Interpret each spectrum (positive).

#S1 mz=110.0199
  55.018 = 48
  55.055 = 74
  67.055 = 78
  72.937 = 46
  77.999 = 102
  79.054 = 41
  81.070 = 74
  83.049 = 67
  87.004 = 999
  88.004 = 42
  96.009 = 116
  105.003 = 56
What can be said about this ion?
Probably not a sample metabolite as such: magnesium adduct ion, MgC2H4N3O+. A better scan would help confirm this. Confidence 0.89. Observed at 0.7 min.

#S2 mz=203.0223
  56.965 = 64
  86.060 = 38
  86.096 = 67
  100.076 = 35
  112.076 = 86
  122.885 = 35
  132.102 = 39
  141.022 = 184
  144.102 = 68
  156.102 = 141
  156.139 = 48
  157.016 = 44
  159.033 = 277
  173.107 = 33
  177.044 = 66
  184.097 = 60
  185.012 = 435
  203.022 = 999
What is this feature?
Probably not a sample metabolite as such: calcium adduct ion, CaC6H11O5+. Confidence 0.80. Observed at 0.7 min.

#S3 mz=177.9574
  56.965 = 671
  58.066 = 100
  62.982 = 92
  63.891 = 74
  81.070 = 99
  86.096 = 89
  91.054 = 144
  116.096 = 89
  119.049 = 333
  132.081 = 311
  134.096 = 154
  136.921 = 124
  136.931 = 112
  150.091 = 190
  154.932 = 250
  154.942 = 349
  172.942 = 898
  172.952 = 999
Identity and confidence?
Likely inorganic or metal-containing ion. A better scan would help confirm this. Confidence 0.78. Observed at 0.7 min.

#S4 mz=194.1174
  58.066 = 182 (C3H8N+)
  84.960 = 30
  107.049 = 42 (C7H7O+ (C4H9NO lost))
  135.044 = 641 (C8H7O2+ (C3H9N lost))
  170.914 = 33
  188.924 = 60
  194.117 = 999 (precursor)
Which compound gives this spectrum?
Tentatively (4-carboxyphenyl)methyl-trimethylazanium, C[N+](C)(C)Cc1ccc(C(=O)O)cc1 (C11H16NO2, [M]+). Confidence 0.57. Observed at 1.1 min.
Structure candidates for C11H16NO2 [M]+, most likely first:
0.57 (4-carboxyphenyl)methyl-trimethylazanium, C[N+](C)(C)Cc1ccc(C(=O)O)cc1
0.06 (3-carboxyphenyl)methyl-trimethylazanium, C[N+](C)(C)Cc1cccc(C(=O)O)c1
0.37 something else

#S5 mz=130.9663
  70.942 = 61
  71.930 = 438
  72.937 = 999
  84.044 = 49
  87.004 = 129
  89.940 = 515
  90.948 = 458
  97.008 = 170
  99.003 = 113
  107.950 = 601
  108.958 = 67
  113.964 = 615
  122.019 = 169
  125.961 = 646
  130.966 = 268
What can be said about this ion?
Likely inorganic or metal-containing ion. Confidence 0.80. Observed at 1.0 min.

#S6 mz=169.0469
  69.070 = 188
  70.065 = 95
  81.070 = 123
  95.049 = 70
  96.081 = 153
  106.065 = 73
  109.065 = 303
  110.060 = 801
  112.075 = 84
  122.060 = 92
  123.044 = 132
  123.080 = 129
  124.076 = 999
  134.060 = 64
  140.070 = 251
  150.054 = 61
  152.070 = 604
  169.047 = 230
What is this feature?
Tentative composition C6H10NaO4+. Much of the strong signal is not assigned to this ion. Observed at 0.7 min.

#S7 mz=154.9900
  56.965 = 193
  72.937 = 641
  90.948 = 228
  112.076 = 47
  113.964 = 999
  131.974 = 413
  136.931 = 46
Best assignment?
Likely inorganic or metal-containing ion. Confidence 0.80. Observed at 0.9 min.

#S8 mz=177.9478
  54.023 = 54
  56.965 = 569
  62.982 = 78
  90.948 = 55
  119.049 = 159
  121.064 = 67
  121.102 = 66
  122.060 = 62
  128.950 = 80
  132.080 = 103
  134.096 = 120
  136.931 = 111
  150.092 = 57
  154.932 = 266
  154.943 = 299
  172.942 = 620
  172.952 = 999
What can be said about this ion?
Likely inorganic or metal-containing ion. Confidence 0.80. Observed at 0.7 min.

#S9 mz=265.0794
  55.055 = 73 (C4H7+)
  61.981 = 59
  79.088 = 59
  83.049 = 62 (C5H7O+)
  100.076 = 171 (C5H10NO+)
  101.059 = 142 (C5H9O2+)
  128.070 = 999 (C6H10NO2+)
  129.075 = 89
  149.059 = 93 (C9H9O2+)
  155.836 = 60
  164.107 = 334
  165.102 = 103
  222.124 = 144
  247.109 = 79
  265.079 = 757 (precursor)
What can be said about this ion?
Tentative composition C10H14N2NaO5+. Another ion of the same compound would help confirm this. Confidence 0.78. Observed at 0.7 min.

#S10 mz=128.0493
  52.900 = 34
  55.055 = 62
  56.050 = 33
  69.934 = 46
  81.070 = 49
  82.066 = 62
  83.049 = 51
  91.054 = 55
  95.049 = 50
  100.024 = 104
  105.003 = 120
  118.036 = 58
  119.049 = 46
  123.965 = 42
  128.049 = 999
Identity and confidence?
Tentative composition C9H6N+. Another ion of the same compound would help confirm this. Observed at 1.1 min.

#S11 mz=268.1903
  51.926 = 46
  55.055 = 49 (C4H7+)
  67.976 = 58
  110.096 = 88 (C7H12N+)
  168.138 = 145 (C10H18NO+)
  180.064 = 61
  242.934 = 62
  268.190 = 999 (precursor)
Which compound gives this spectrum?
Likely formula C15H25NO3 ([M+H]+, ion C15H26NO3+). Confidence 0.87. Observed at 0.8 min.

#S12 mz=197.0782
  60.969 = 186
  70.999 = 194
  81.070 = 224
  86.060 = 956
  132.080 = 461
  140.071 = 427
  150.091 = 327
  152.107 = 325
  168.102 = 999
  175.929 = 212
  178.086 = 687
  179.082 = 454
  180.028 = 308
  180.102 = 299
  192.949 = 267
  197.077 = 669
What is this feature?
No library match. No confident formula. Fragments with one fitting formula: 140.071 C7H10NO2+, 132.080 C9H10N+, 86.060 C4H8NO+, 81.070 C6H9+. Observed at 0.7 min.

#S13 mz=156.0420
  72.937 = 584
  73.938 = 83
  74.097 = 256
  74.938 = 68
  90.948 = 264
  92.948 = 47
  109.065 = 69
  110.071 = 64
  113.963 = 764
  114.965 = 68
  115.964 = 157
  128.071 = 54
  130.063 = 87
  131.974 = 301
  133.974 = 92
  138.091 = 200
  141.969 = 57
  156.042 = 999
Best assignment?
Tentative composition C8H7NNaO+. Another ion of the same compound would help confirm this. Much of the strong signal is not assigned to this ion. Observed at 0.9 min.

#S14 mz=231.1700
  69.070 = 55 (C5H9+)
  86.096 = 999 (C5H12N+)
  172.133 = 192 (C9H18NO2+ (C2H5NO lost))
  212.140 = 55
Which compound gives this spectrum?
Tentatively H-Ile-Val-OH, CCC(C)C(N)C(=O)NC(C(=O)O)C(C)C or a related isomer (C11H22N2O3, [M+H]+). Class: Carboxylic acids and derivatives. Confidence 0.55. Observed at 0.6 min.
Structure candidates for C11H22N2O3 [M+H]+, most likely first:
0.50 H-Ile-Val-OH, CCC(C)C(N)C(=O)NC(C(=O)O)C(C)C
0.06 Leucylvaline, CC(C)CC(N)C(=O)NC(C(=O)O)C(C)C
0.44 something else

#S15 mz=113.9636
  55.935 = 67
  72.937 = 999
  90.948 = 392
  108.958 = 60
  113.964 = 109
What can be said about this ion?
Likely inorganic or metal-containing ion. Confidence 0.80. Observed at 1.0 min.

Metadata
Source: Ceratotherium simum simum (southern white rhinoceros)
Mass spectrometer: Q Exactive
Preparation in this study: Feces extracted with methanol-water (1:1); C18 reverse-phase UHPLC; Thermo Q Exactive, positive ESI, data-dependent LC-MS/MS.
Material: feces
Extract: methanol-water (1:1)
Setting: zoo
Method: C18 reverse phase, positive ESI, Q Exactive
Latitude and longitude as deposited: 32.88 N, 117.23 W
Health: healthy
Sex: female
Title: SD Zoo - Rhino fecal samples 2019
Accession: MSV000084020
